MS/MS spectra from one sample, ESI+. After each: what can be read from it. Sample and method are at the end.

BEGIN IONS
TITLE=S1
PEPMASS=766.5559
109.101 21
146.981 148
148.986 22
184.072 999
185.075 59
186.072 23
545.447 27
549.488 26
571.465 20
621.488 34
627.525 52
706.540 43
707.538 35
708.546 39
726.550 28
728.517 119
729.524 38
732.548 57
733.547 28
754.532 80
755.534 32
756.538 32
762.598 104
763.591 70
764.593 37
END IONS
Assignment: Ion C40H81NO10P+, likely [M+H]+ of C40H80NO10P; structure open. Class: Glycerophospholipids. This scan alone may not settle the call. Observed at 970 s.

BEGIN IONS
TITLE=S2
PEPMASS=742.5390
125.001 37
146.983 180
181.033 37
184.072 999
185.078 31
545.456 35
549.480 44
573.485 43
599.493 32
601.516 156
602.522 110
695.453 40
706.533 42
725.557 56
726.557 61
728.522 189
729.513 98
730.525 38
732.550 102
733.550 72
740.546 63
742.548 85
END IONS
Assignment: Assigned ions: 728.522 C40H75NO8P+, 602.522 C35H73NO4P+, 601.516 C39H69O4+, 573.485 C37H65O4+. Tentative composition C41H77NO8P+. Observed at 965 s.

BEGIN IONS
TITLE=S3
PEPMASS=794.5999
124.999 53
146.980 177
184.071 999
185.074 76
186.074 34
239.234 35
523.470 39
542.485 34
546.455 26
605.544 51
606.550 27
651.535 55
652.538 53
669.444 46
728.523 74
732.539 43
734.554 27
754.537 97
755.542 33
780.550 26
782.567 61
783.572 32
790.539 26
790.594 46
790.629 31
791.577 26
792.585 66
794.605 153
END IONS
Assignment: Ion C46H85NO7P+, likely [M+H]+ of C46H84NO7P; structure open. Class: Glycerophospholipids. Observed at 973 s.

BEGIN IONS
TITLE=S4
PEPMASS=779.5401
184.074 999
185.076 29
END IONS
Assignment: Likely the lipid PC 36:6 (C44H76NO8P, [M+H]+). What was isolated is the M+1 isotope of that ion. Observed at 964 s.

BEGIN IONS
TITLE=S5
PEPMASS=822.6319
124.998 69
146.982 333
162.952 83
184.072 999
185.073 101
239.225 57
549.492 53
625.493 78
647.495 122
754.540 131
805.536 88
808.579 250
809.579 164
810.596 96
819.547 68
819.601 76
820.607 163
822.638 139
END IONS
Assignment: Tentative composition C46H90NNaO7P+. Another ion of the same compound would help confirm this. Observed at 962 s.

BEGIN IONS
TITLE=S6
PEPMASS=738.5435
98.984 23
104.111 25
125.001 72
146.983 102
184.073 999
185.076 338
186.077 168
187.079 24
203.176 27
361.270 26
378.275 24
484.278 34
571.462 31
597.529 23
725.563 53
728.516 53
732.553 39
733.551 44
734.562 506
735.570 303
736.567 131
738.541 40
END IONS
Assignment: Tentative composition C42H77NO7P+. Some main peaks are unassigned, so the spectrum may be mixed. Observed at 981 s.

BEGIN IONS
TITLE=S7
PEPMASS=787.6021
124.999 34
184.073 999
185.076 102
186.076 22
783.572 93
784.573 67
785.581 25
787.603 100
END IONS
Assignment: Tentative composition C44H85NO8P+. Class: Glycerophospholipids. What was isolated is the M+1 isotope of that ion. Observed at 964 s.

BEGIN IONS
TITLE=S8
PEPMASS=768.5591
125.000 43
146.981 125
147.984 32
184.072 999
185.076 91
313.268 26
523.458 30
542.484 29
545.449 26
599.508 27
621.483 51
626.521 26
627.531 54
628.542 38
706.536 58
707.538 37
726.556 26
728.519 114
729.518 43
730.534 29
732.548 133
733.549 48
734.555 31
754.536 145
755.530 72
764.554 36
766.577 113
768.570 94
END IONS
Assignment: Main product ions: 754.536 C42H77NO8P+, 728.519 C40H75NO8P+, 627.531 C41H71O4+. Tentative composition C43H79NO8P+. Observed at 973 s.

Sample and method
Source: Homo sapiens
MS platform: maXis
Material: lung tissue
Clinical group: cystic fibrosis
Extract: ethyl acetate:methanol:water 2:2:1
Dataset: Cystic Fibrosis Human lung tissue
Keywords: cystic fibrosis, human tissue, lung
